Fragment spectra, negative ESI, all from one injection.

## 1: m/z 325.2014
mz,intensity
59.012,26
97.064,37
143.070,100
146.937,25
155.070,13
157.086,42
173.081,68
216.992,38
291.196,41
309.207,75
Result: Ion formula probably C18H29O5-.

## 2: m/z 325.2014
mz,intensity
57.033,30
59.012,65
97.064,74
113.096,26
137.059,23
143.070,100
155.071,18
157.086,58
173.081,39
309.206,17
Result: Ion formula probably C18H29O5-.

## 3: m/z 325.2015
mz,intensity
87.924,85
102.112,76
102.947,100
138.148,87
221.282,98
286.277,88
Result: Ion formula probably C18H29O5-. A better scan would help confirm this. Much of the strong signal is not assigned to this ion.

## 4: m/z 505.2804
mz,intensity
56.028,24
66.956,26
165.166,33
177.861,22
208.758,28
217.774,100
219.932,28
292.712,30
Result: Ion formula probably C28H41O8-. A better scan would help confirm this. Much of the strong signal is not assigned to this ion.

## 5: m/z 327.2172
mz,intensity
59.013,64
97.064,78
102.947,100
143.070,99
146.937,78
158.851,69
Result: C18H31O5-; most likely C18H32O5 as [M-H]-. No structure assigned. Much of the strong signal is not assigned to this ion.

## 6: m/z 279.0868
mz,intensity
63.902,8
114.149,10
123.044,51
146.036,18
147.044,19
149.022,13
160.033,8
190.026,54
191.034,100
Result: C14H15O6-; most likely C14H16O6 as [M-H]-. No structure assigned.

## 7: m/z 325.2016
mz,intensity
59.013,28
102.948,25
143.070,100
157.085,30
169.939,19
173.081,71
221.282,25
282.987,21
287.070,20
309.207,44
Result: Ion formula probably C18H29O5-. A better scan would help confirm this.

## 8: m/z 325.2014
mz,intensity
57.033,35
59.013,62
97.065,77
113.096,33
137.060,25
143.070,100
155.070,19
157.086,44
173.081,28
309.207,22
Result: Ion formula probably C18H29O5-.

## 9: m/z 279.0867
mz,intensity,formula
77.912,5,
190.027,8,
191.034,100,C10H7O4- (C4H8O2 lost)
279.087,52,C14H15O6- (precursor)
Result: Ion formula probably C14H15O6-. (p = 0.79).
Chance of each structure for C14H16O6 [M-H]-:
  15% CC(O)CC(O)Cc1cc2cc(O)cc(O)c2c(=O)o1
  3% Xestodecalactone C, CC1CC(O)CC(=O)c2c(O)cc(O)cc2CC(=O)O1
  82% something else

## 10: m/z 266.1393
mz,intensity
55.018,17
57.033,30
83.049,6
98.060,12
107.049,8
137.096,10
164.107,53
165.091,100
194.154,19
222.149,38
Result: C14H20NO4-; most likely C14H21NO4 as [M-H]-. No structure assigned.

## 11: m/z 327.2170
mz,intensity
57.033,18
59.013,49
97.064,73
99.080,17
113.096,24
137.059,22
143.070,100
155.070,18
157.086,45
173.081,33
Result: C18H31O5-; most likely C18H32O5 as [M-H]-. No structure assigned.

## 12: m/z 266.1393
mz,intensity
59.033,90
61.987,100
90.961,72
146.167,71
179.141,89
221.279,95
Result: Composition C14H20NO4-; not identified further. A better scan would help confirm this. Much of the strong signal is not assigned to this ion.

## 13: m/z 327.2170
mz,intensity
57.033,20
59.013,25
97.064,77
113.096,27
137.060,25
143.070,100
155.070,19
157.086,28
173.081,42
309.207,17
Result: C18H31O5-; most likely C18H32O5 as [M-H]-. No structure assigned.

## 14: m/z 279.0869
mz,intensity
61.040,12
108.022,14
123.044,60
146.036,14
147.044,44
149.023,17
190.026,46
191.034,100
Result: C14H15O6-; most likely C14H16O6 as [M-H]-. No structure assigned.

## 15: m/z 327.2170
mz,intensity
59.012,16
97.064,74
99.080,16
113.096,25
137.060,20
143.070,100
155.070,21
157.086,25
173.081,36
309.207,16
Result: C18H31O5-; most likely C18H32O5 as [M-H]-. No structure assigned.

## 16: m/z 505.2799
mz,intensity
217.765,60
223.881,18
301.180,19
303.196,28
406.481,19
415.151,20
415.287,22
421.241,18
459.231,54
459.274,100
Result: Ion formula probably C28H41O8-.

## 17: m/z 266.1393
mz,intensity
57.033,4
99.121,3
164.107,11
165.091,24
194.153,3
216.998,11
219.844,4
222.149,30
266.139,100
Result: C14H20NO4-; most likely C14H21NO4 as [M-H]-. No structure assigned.

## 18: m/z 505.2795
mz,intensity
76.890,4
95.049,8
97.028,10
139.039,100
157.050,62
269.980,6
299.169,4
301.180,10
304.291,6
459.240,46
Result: Composition C28H41O8-; not identified further. A better scan would help confirm this.

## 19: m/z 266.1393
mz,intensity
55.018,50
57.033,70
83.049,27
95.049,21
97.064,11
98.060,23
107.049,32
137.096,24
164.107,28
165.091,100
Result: C14H20NO4-; most likely C14H21NO4 as [M-H]-. No structure assigned.

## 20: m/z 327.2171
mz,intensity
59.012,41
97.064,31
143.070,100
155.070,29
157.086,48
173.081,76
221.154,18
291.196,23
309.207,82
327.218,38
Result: C18H31O5-; most likely C18H32O5 as [M-H]-. No structure assigned.

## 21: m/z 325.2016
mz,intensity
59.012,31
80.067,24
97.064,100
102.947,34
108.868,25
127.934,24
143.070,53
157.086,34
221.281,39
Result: Ion formula probably C18H29O5-. A better scan would help confirm this. Much of the strong signal is not assigned to this ion.

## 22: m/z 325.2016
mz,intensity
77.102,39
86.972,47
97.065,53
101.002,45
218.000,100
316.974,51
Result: Ion formula probably C18H29O5-. A better scan would help confirm this. Much of the strong signal is not assigned to this ion.

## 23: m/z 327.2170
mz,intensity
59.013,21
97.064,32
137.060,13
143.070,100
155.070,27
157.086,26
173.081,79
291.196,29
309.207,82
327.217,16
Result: C18H31O5-; most likely C18H32O5 as [M-H]-. No structure assigned.

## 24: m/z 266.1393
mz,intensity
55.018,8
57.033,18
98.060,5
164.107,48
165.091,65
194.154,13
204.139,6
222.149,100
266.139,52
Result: C14H20NO4-; most likely C14H21NO4 as [M-H]-. No structure assigned.

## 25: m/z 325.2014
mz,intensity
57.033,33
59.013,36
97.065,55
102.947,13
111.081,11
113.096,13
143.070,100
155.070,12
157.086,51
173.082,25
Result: Ion formula probably C18H29O5-.

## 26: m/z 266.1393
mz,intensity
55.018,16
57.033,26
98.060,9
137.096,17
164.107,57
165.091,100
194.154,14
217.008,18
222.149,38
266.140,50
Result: C14H20NO4-; most likely C14H21NO4 as [M-H]-. No structure assigned.

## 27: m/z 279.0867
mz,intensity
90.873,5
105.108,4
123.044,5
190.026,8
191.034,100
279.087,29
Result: C14H15O6-; most likely C14H16O6 as [M-H]-. No structure assigned.

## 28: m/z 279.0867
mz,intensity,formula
66.011,5,C4H2O-•
166.064,5,C9H10O3-•
191.034,43,C10H7O4- (C4H8O2 lost)
221.283,7,
279.087,100,C14H15O6- (precursor)
Result: Ion formula probably C14H15O6-. (p = 0.52).
Chance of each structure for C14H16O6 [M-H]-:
  16% CC(O)CC(O)Cc1cc2cc(O)cc(O)c2c(=O)o1
  84% something else

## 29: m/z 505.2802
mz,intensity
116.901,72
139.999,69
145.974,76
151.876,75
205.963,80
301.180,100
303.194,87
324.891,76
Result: Ion formula probably C28H41O8-. A better scan would help confirm this. Much of the strong signal is not assigned to this ion.

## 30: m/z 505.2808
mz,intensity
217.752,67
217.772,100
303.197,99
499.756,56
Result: Ion formula probably C28H41O8-. Much of the strong signal is not assigned to this ion.

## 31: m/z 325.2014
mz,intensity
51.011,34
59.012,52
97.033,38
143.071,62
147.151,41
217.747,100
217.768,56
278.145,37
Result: Ion formula probably C18H29O5-. Much of the strong signal is not assigned to this ion.

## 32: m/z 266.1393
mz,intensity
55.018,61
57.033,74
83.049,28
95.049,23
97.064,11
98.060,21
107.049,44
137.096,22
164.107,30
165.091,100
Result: C14H20NO4-; most likely C14H21NO4 as [M-H]-. No structure assigned.

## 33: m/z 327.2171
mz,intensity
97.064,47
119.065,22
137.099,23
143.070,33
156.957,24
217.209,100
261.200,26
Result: Ion formula probably C18H31O5-. A better scan would help confirm this. Much of the strong signal is not assigned to this ion.

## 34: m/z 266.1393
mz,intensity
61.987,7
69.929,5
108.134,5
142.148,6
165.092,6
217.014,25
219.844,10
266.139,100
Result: Composition C14H20NO4-; not identified further. A better scan would help confirm this.
